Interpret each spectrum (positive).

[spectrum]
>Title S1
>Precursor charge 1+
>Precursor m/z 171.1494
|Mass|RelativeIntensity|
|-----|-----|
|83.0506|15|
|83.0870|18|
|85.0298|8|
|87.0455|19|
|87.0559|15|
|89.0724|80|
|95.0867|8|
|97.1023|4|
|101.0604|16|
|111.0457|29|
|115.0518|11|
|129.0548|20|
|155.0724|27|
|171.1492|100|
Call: Ion formula probably C9H19N2O+. Retention time: 30 s.

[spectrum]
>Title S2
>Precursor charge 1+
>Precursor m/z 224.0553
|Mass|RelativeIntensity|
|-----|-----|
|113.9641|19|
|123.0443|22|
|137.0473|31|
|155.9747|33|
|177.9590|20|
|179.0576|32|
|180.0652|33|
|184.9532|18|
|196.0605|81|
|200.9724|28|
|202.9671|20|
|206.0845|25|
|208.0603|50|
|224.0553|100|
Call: Ion formula probably C10H10NO5+. Retention time: 32 s.

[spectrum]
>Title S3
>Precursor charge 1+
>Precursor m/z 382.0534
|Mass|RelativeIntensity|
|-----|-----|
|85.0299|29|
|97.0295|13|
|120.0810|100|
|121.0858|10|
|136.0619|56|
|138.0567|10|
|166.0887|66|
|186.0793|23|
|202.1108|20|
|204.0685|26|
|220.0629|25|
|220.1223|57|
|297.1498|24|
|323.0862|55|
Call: Reads as metal adduct ion. Estimated probability 0.52. Retention time: 34 s.

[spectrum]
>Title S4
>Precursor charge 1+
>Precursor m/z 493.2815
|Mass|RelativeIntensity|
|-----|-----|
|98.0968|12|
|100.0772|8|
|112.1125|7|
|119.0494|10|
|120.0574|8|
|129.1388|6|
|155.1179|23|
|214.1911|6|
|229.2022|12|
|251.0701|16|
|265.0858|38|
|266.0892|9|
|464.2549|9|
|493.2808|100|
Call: [M+H]+ of C28H36N4O4; a weak lead is O=C1C2c3cc(ccc3OC2c2ccc(O)cc2)C2CC(O)=NCCCN1CCCCNCCCN2 or something close to it. Likely class: 2-arylbenzofuran flavonoids. Estimated probability 0.51. Retention time: 34 s.
Annotated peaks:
  98.0968 C6H12N+
  112.1125 C7H14N+
  119.0494 C8H7O+
  120.0574 C8H8O+•
  129.1388 C7H17N2+
  155.1179 C8H15N2O+
  214.1911 C11H24N3O+
  229.2022 C11H25N4O+
  251.0701 C16H11O3+
  265.0858 C17H13O3+
  464.2549 C27H34N3O4+ (loss of CH3N)
  493.2808 C28H37N4O4+ (precursor)
Chance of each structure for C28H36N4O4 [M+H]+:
  O=C1C2c3cc(ccc3OC2c2ccc(O)cc2)C2CC(O)=NCCCN1CCCCNCCCN2 (0.35)
  O=C1CC2NCCCNCCCCN(CCCN1)C(=O)C=Cc1ccc(O)c(c1)Oc1ccc2cc1 (0.12)
  O=C1CC2NCCCNCCCCN(CCCN1)C(=O)C1c3c(cccc32)OC1c1ccc(O)cc1 (0.11)
  O=C1CC2NCCCCNCCCN(CCCN1)C(=O)C1c3cc2ccc3OC1c1ccc(O)cc1 (0.06)
  none of these (0.36)

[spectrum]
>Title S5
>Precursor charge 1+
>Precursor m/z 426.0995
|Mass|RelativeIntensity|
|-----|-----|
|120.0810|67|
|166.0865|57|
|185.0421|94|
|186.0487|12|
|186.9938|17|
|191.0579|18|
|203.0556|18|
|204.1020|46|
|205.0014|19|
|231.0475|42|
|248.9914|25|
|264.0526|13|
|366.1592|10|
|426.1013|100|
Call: Ion C16H21NNaO11+, likely [M+Na]+ of C16H21NO11; structure open. Likely class: Organooxygen compounds. This scan alone may not settle the call. Estimated probability 0.85. Retention time: 35 s.
Annotated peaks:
  120.0810 C8H10N+
  166.0865 C9H12NO2+
  185.0421 C6H10NaO5+
  191.0579 C10H9NO3+•
  203.0556 C8H11O6+
  204.1020 C12H14NO2+
  231.0475 C7H12NaO7+ (loss of C9H9NO4)
  426.1013 C16H21NNaO11+ (precursor)
Chance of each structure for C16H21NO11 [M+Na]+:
  COc1ccc2c(c1OC)OC(OC1OC(CO)C(O)C(O)C1O)C(=O)N2O (0.38)
  COc1ccc2c(c1)OC(O)(C1(O)C(O)OC(CO)C(O)C1O)C(=O)N2OC (0.04)
  COc1cc2c(cc1OC)N(O)C(=O)C(OC1OC(CO)C(O)C(O)C1O)O2 (in silico) (0.03)
  COc1c(CO)ccc2c1OC(OC1OC(CO)C(O)C(O)C1O)C(=O)N2O (0.03)
  none of these (0.52)

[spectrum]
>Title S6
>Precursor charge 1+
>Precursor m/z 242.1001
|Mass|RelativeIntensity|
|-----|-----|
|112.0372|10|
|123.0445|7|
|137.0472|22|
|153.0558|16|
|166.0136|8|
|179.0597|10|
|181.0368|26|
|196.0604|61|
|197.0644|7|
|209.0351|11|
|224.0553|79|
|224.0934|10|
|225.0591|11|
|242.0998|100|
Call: Ion formula probably C9H17NNaO5+. Some main peaks are unassigned, so the spectrum may be mixed. Retention time: 38 s.

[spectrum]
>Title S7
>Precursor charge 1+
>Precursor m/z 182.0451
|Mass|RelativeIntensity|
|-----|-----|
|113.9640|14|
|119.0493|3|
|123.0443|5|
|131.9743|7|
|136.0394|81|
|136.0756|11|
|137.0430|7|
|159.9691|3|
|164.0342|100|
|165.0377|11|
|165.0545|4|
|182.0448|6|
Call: [M+H]+ of C8H7NO4, probably DIBOA, O=C1C(O)Oc2ccccc2N1O. Estimated probability 0.75. Retention time: 38 s.
Annotated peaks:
  123.0443 C7H7O2+ (loss of CHNO2)
  136.0394 C7H6NO2+ (loss of CH2O2)
  164.0342 C8H6NO3+ (loss of H2O)
  182.0448 C8H8NO4+ (precursor)
Chance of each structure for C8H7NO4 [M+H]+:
  DIBOA, O=C1C(O)Oc2ccccc2N1O (0.75)
  O=C1Nc2ccc(O)cc2OC1O (0.04)
  none of these (0.21)

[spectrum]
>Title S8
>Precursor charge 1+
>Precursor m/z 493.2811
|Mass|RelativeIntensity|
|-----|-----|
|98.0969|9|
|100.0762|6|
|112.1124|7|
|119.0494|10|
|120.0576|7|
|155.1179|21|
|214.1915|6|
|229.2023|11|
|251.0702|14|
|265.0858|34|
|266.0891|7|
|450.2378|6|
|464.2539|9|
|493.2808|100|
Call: [M+H]+ of C28H36N4O4; a weak lead is O=C1C2c3cc(ccc3OC2c2ccc(O)cc2)C2CC(O)=NCCCN1CCCCNCCCN2 or something close to it. Likely class: 2-arylbenzofuran flavonoids. Estimated probability 0.52. Retention time: 40 s.
Annotated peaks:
  98.0969 C6H12N+
  100.0762 C5H10NO+
  112.1124 C7H14N+
  119.0494 C8H7O+
  120.0576 C8H8O+•
  155.1179 C8H15N2O+
  214.1915 C11H24N3O+
  229.2023 C11H25N4O+
  251.0702 C16H11O3+
  265.0858 C17H13O3+
  450.2378 C26H32N3O4+ (loss of C2H5N)
  464.2539 C27H34N3O4+ (loss of CH3N)
  493.2808 C28H37N4O4+ (precursor)
Chance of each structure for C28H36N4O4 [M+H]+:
  O=C1C2c3cc(ccc3OC2c2ccc(O)cc2)C2CC(O)=NCCCN1CCCCNCCCN2 (0.35)
  O=C1CC2NCCCNCCCCN(CCCN1)C(=O)C=Cc1ccc(O)c(c1)Oc1ccc2cc1 (0.12)
  O=C1CC2NCCCNCCCCN(CCCN1)C(=O)C1c3c(cccc32)OC1c1ccc(O)cc1 (0.11)
  O=C1CC2NCCCCNCCCN(CCCN1)C(=O)C1c3cc2ccc3OC1c1ccc(O)cc1 (0.06)
  none of these (0.36)

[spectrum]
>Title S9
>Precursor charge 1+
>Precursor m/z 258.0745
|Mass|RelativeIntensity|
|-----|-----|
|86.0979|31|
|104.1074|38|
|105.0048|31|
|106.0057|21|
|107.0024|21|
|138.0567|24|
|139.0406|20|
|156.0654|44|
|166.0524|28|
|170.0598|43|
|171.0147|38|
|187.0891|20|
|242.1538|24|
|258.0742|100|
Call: Small ions: 104.1074 C5H14NO+. No formula scored well. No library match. Retention time: 42 s.

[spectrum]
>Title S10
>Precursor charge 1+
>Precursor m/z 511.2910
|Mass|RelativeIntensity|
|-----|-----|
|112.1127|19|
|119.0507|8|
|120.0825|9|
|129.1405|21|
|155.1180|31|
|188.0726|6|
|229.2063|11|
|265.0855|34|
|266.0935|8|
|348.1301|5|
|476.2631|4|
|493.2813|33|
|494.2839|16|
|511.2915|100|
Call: Ion C28H39N4O5+, likely [M+H]+ of C28H38N4O5; structure open. This scan alone may not settle the call. Estimated probability 0.90. Retention time: 44 s.
Annotated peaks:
  112.1127 C7H14N+
  155.1180 C8H15N2O+
  266.0935 C15H12N3O2+
  493.2813 C28H37N4O4+ (loss of H2O)
  511.2915 C28H39N4O5+ (precursor)

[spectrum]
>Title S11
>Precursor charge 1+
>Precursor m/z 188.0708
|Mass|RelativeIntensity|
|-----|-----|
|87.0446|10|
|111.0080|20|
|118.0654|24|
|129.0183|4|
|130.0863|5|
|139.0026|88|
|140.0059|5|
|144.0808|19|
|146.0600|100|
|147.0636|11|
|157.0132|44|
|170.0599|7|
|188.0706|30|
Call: Ion formula probably C11H10NO2+. Retention time: 45 s.

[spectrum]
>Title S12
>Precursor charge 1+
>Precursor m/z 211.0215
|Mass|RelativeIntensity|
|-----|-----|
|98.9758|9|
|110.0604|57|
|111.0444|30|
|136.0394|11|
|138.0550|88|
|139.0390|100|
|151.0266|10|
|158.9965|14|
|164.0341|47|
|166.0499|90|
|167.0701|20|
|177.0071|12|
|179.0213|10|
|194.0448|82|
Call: The ion is C7H8NaO6+. Another ion of the same compound would help confirm this. Some main peaks are unassigned, so the spectrum may be mixed. Retention time: 45 s.

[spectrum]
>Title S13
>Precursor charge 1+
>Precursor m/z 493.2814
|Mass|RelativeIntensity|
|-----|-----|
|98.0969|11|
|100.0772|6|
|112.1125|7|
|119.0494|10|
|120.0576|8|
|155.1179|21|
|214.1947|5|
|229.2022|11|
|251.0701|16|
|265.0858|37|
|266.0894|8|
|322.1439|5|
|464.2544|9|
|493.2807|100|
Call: [M+H]+ of C28H36N4O4; a weak lead is O=C1C2c3cc(ccc3OC2c2ccc(O)cc2)C2CC(O)=NCCCN1CCCCNCCCN2 or something close to it. Likely class: 2-arylbenzofuran flavonoids. Estimated probability 0.51. Retention time: 46 s.
Annotated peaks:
  98.0969 C6H12N+
  112.1125 C7H14N+
  119.0494 C8H7O+
  120.0576 C8H8O+•
  155.1179 C8H15N2O+
  229.2022 C11H25N4O+
  251.0701 C16H11O3+
  265.0858 C17H13O3+
  322.1439 C20H20NO3+ (loss of C8H17N3O)
  464.2544 C27H34N3O4+ (loss of CH3N)
  493.2807 C28H37N4O4+ (precursor)
Chance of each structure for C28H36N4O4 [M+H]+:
  O=C1C2c3cc(ccc3OC2c2ccc(O)cc2)C2CC(O)=NCCCN1CCCCNCCCN2 (0.35)
  O=C1CC2NCCCNCCCCN(CCCN1)C(=O)C=Cc1ccc(O)c(c1)Oc1ccc2cc1 (0.12)
  O=C1CC2NCCCNCCCCN(CCCN1)C(=O)C1c3c(cccc32)OC1c1ccc(O)cc1 (0.11)
  O=C1CC2NCCCCNCCCN(CCCN1)C(=O)C1c3cc2ccc3OC1c1ccc(O)cc1 (0.06)
  none of these (0.36)

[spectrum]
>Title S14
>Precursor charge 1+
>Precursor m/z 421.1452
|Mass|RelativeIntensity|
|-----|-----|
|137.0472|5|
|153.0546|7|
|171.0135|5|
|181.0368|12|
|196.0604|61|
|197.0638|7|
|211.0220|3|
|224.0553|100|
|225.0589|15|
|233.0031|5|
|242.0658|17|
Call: [M+NH4]+ of C16H21NO11; probably COc1ccc2c(c1OC)OC(OC1OC(CO)C(O)C(O)C1O)C(=O)N2O or a near isomer. Likely class: Organooxygen compounds. Estimated probability 0.72. Retention time: 47 s.
Annotated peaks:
  153.0546 C8H9O3+
  171.0135 C3H7O8+
  181.0368 C8H7NO4+•
  196.0604 C9H10NO4+
  224.0553 C10H10NO5+ (loss of C6H15NO6)
  242.0658 C10H12NO6+ (loss of C6H13NO5)
Chance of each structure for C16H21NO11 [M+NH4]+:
  COc1ccc2c(c1OC)OC(OC1OC(CO)C(O)C(O)C1O)C(=O)N2O (0.72)
  none of these (0.28)

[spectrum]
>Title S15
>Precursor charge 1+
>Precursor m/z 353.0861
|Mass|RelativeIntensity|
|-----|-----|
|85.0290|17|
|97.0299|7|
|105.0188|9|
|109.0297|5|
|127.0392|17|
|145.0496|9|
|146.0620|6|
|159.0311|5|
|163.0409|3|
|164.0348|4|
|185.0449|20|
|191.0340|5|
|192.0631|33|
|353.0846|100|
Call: Losses from the precursor: C6H10O5 to 191.0340. Small ions: 127.0392 C6H7O3+, 105.0188 C3H5O4+, 85.0290 C4H5O2+. No formula scored well. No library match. Retention time: 48 s.

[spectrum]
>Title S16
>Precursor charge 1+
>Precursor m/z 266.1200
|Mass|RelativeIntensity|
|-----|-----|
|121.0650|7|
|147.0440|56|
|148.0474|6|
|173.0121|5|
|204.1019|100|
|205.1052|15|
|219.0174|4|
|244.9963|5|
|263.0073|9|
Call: Ion C14H20NO2S+, likely [M]+ of C14H20NO2S; structure open. Estimated probability 0.85. Retention time: 48 s.
Annotated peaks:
  121.0650 C8H9O+ (loss of C6H11NOS)
  147.0440 C9H7O2+ (loss of C5H13NS)
  204.1019 C12H14NO2+ (loss of C2H6S)
Chance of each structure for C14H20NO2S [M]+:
  C[S+](C)CCCNC(=O)C=Cc1ccc(O)cc1 (in silico) (0.24)
  none of these (0.76)

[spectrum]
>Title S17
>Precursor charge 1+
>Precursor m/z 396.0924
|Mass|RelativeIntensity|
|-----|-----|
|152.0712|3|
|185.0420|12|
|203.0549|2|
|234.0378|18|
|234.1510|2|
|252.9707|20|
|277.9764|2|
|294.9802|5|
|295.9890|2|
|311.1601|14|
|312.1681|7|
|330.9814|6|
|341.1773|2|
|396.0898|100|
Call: Ion C15H19NNaO10+, likely [M+Na]+ of C15H19NO10; structure open. Retention time: 49 s.

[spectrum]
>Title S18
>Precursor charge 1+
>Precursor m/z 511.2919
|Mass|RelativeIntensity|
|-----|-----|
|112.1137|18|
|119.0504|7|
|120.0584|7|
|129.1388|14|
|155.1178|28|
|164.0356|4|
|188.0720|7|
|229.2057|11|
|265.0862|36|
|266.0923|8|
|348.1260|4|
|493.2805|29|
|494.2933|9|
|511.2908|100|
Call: Ion formula probably C28H39N4O5+. Another ion of the same compound would help confirm this. Estimated probability 0.65. Retention time: 50 s.
Annotated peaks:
  119.0504 C8H7O+
  129.1388 C7H17N2+
  155.1178 C8H15N2O+
  164.0356 C8H6NO3+
  188.0720 C11H10NO2+
  265.0862 C17H13O3+
  493.2805 C28H37N4O4+ (loss of H2O)
  511.2908 C28H39N4O5+ (precursor)

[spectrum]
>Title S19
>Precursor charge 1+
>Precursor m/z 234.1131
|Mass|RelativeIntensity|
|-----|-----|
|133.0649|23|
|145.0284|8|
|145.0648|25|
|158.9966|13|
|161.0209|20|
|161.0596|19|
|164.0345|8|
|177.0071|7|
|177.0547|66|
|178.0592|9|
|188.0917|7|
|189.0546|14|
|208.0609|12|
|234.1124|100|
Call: Ion C13H16NO3+, likely [M+H]+ of C13H15NO3; structure open. Estimated probability 0.75. Retention time: 52 s.
Annotated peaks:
  133.0649 C9H9O+ (loss of C4H7NO2)
  145.0284 C9H5O2+ (loss of C4H11NO)
  145.0648 C10H9O+ (loss of C3H7NO2)
  161.0596 C10H9O2+ (loss of C3H7NO)
  164.0345 C8H6NO3+ (loss of C5H10)
  177.0547 C10H9O3+ (loss of C3H7N)
  189.0546 C11H9O3+ (loss of C2H7N)
  234.1124 C13H16NO3+ (precursor)

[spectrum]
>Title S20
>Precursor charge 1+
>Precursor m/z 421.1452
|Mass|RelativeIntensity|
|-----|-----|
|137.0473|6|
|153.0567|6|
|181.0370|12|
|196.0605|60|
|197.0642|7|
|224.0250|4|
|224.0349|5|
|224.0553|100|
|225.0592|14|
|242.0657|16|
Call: [M+NH4]+ of C16H21NO11; probably COc1ccc2c(c1OC)OC(OC1OC(CO)C(O)C(O)C1O)C(=O)N2O or a near isomer. Likely class: Organooxygen compounds. Estimated probability 0.72. Retention time: 53 s.
Annotated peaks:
  181.0370 C8H7NO4+•
  196.0605 C9H10NO4+
  224.0553 C10H10NO5+ (loss of C6H15NO6)
  242.0657 C10H12NO6+ (loss of C6H13NO5)
Chance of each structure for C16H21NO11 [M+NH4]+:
  COc1ccc2c(c1OC)OC(OC1OC(CO)C(O)C(O)C1O)C(=O)N2O (0.72)
  none of these (0.28)

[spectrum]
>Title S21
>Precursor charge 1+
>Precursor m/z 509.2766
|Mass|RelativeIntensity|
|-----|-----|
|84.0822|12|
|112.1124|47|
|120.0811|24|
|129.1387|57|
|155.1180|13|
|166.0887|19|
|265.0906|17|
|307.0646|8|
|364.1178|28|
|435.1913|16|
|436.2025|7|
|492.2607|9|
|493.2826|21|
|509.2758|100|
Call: Ion C28H37N4O5+, likely [M+H]+ of C28H36N4O5; structure open. This scan alone may not settle the call. Estimated probability 0.90. Retention time: 53 s.
Annotated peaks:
  112.1124 C7H14N+
  120.0811 C8H10N+
  129.1387 C7H17N2+
  155.1180 C8H15N2O+
  265.0906 C20H11N+•
  364.1178 C21H18NO5+ (loss of C7H19N3)
  435.1913 C25H27N2O5+ (loss of C3H10N2)
  436.2025 C25H28N2O5+•
  509.2758 C28H37N4O5+ (precursor)

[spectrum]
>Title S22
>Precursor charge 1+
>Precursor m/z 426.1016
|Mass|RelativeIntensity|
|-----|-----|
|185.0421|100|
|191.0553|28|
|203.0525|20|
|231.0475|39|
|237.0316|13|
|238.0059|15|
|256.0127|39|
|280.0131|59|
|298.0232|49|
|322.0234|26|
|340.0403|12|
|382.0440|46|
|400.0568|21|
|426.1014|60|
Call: Ion formula probably C16H21NNaO11+. This scan alone may not settle the call. Retention time: 53 s.

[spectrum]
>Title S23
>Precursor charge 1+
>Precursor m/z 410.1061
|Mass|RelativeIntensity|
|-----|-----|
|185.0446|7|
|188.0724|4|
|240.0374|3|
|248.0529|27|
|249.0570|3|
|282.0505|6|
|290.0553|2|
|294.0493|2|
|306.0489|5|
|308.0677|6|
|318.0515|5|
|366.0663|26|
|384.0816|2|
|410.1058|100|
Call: Ion formula probably C16H21NNaO10+. This scan alone may not settle the call. Retention time: 54 s.

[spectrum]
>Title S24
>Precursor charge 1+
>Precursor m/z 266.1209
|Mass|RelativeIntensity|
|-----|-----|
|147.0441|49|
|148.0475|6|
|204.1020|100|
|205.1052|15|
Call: Ion C14H20NO2S+, likely [M]+ of C14H20NO2S; structure open. Estimated probability 0.87. Retention time: 54 s.
Annotated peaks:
  147.0441 C9H7O2+ (loss of C5H13NS)
  204.1020 C12H14NO2+ (loss of C2H6S)
Chance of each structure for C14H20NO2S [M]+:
  C[S+](C)CCCNC(=O)C=Cc1ccc(O)cc1 (in silico) (0.24)
  none of these (0.76)

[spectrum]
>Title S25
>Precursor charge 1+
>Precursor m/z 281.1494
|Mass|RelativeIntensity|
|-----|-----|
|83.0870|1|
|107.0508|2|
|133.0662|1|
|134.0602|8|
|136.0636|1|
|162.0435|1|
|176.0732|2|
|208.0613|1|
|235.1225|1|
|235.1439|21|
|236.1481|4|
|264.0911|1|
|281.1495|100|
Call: Ion formula probably C14H21N2O4+. This scan alone may not settle the call. Estimated probability 0.79. Retention time: 55 s.
Annotated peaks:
  134.0602 C8H8NO+ (loss of C6H13NO3)
  208.0613 C10H10NO4+ (loss of C4H11N)
  235.1439 C13H19N2O2+ (loss of CH2O2)
  281.1495 C14H21N2O4+ (precursor)

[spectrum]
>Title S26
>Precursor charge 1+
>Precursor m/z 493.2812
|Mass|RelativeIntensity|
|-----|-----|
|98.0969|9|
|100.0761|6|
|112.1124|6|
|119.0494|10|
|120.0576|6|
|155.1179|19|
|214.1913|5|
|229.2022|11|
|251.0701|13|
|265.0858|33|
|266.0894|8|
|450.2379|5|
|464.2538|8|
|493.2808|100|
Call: [M+H]+ of C28H36N4O4; a weak lead is O=C1C2c3cc(ccc3OC2c2ccc(O)cc2)C2CC(O)=NCCCN1CCCCNCCCN2 or something close to it. Likely class: 2-arylbenzofuran flavonoids. Estimated probability 0.52. Retention time: 58 s.
Annotated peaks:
  98.0969 C6H12N+
  100.0761 C5H10NO+
  112.1124 C7H14N+
  119.0494 C8H7O+
  120.0576 C8H8O+•
  155.1179 C8H15N2O+
  214.1913 C11H24N3O+
  229.2022 C11H25N4O+
  251.0701 C16H11O3+
  265.0858 C17H13O3+
  450.2379 C26H32N3O4+ (loss of C2H5N)
  464.2538 C27H34N3O4+ (loss of CH3N)
  493.2808 C28H37N4O4+ (precursor)
Chance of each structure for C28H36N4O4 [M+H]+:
  O=C1C2c3cc(ccc3OC2c2ccc(O)cc2)C2CC(O)=NCCCN1CCCCNCCCN2 (0.35)
  O=C1CC2NCCCNCCCCN(CCCN1)C(=O)C=Cc1ccc(O)c(c1)Oc1ccc2cc1 (0.12)
  O=C1CC2NCCCNCCCCN(CCCN1)C(=O)C1c3c(cccc32)OC1c1ccc(O)cc1 (0.11)
  O=C1CC2NCCCCNCCCN(CCCN1)C(=O)C1c3cc2ccc3OC1c1ccc(O)cc1 (0.06)
  none of these (0.36)

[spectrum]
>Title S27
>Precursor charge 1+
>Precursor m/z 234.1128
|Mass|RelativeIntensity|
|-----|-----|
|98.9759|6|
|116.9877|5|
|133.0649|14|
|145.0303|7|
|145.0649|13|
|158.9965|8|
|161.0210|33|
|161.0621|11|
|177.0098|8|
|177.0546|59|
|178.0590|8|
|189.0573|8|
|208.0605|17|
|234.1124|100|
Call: Ion formula probably C13H16NO3+. Retention time: 58 s.

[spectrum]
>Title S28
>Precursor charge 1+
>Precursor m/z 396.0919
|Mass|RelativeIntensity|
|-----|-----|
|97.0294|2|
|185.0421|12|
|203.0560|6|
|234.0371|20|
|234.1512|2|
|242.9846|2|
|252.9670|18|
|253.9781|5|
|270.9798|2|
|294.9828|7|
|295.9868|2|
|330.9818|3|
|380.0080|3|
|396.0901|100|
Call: Ion formula probably C15H19NNaO10+. This scan alone may not settle the call. Retention time: 58 s.

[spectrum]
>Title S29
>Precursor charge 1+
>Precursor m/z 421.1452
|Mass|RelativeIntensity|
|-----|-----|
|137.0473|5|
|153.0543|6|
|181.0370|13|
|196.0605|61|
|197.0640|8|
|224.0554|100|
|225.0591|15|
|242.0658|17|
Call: [M+NH4]+ of C16H21NO11; probably COc1ccc2c(c1OC)OC(OC1OC(CO)C(O)C(O)C1O)C(=O)N2O or a near isomer. Likely class: Organooxygen compounds. Estimated probability 0.72. Retention time: 59 s.
Annotated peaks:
  153.0543 C8H9O3+
  181.0370 C8H7NO4+•
  196.0605 C9H10NO4+
  224.0554 C10H10NO5+ (loss of C6H15NO6)
  242.0658 C10H12NO6+ (loss of C6H13NO5)
Chance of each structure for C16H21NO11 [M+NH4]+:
  COc1ccc2c(c1OC)OC(OC1OC(CO)C(O)C(O)C1O)C(=O)N2O (0.72)
  none of these (0.28)

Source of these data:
Species: Zea mays
Instrument: Q-Exactive
Method: Q-Exactive LC-MS/MS
Health: healthy
Project: 3D-Maize I
